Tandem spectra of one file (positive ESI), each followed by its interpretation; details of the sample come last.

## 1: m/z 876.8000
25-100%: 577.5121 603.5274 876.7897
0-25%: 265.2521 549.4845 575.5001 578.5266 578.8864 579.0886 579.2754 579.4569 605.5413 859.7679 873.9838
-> Best ion formula, uncertain: C55H106NO6+. The call may need more than this one scan. Observed at 10.6 min.

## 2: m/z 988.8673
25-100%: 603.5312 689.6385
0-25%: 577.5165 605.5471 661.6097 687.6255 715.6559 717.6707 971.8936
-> Best ion formula, uncertain: C65H114NO5+. Observed at 11.6 min.
Peaks:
  m/z 715.6559 C47H87O4+
  m/z 687.6255 C45H83O4+
  m/z 661.6097 C43H81O4+
  m/z 605.5471 C39H73O4+
  m/z 603.5312 C39H71O4+
  m/z 577.5165 C37H69O4+

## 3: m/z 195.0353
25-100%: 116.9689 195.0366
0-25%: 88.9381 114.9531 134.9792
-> Likely inorganic or metal-containing ion. Observed at 11.4 min.

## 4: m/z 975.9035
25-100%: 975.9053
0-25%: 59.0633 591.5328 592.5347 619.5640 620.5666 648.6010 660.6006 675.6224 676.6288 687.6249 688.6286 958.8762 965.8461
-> Best ion formula, uncertain: C62H120NO6+. What was isolated is the M+1 isotope of that ion. Observed at 11.3 min.

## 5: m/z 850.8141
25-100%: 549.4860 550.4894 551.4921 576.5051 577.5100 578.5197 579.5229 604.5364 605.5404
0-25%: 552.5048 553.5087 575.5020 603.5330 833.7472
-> Best ion formula, uncertain: C54H108NO5+. Some main peaks are unassigned, so the spectrum may be mixed. Observed at 10.4 min.

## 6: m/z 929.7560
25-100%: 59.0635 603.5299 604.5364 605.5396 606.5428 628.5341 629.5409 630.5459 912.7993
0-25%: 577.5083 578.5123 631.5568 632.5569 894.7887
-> Ion formula C59H102NaO6+; adduct and structure open. Another ion of the same compound would help confirm this. Observed at 10.5 min.

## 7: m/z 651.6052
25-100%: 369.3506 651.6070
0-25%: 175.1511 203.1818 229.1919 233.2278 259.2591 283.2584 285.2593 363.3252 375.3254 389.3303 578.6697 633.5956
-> A weak lead: CE 18:1, C45H78O2, [M+H]+. Observed at 11.0 min.
Peaks:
  m/z 651.6070 precursor
  m/z 633.5956 C45H77O+ (loss of H2O)
  m/z 375.3254 C25H43O2+
  m/z 369.3506 C27H45+
  m/z 363.3252 C24H43O2+
  m/z 285.2593 C21H33+
  m/z 233.2278 C17H29+

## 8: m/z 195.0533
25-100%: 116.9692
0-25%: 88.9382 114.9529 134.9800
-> Likely inorganic or metal-containing ion. Observed at 11.6 min.

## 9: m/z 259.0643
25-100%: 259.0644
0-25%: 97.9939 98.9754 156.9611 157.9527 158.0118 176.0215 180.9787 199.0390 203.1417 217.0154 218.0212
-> Likely iron adduct ion: FeC13H17NO+. Observed at 11.5 min.

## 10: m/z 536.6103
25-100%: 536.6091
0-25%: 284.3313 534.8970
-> Likely formula C37H78N ([M]+, ion C37H78N+). Observed at 10.5 min.

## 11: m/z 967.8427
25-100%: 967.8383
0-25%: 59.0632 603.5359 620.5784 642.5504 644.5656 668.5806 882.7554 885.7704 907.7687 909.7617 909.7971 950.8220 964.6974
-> Best ion formula, uncertain: C61H111N2O6+. Another ion of the same compound would help confirm this. Observed at 10.6 min.
Peaks:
  m/z 967.8383 precursor
  m/z 950.8220 C61H108NO6+ (loss of NH3)
  m/z 909.7617 C57H101N2O6+ (loss of C4H10)
  m/z 907.7687 C58H101NO6+•
  m/z 882.7554 C56H100NO6+ (loss of C5H11N)
  m/z 668.5806 C40H78NO6+
  m/z 644.5656 C41H74NO4+
  m/z 642.5504 C41H72NO4+
  m/z 620.5784 C43H74NO+
  m/z 603.5359 C39H71O4+

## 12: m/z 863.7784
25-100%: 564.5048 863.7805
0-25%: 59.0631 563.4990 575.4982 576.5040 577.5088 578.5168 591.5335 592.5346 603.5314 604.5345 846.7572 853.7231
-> Best ion formula, uncertain: C53H103N2O6+. Another ion of the same compound would help confirm this. Observed at 10.4 min.

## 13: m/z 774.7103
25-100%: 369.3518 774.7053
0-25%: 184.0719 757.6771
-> A weak lead: CE 26:4, C53H88O2, [M+NH4]+. Observed at 11.5 min.
Peaks:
  m/z 774.7053 precursor
  m/z 369.3518 C27H45+

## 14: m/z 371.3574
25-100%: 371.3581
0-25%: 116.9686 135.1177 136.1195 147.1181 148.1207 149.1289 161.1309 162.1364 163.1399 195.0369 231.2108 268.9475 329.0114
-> Best ion formula, uncertain: C27H45+. What was isolated is the M+2 isotope of that ion. Observed at 11.0 min.

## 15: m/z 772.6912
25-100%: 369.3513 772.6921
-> Likely the lipid CE 26:5 (C53H86O2, [M+NH4]+). Observed at 11.2 min.
Peaks:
  m/z 772.6921 precursor
  m/z 369.3513 C27H45+

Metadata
Species: Homo sapiens
Strain: Huh-7
Material: cultured liver cells
Method: positive mode QTOF
Data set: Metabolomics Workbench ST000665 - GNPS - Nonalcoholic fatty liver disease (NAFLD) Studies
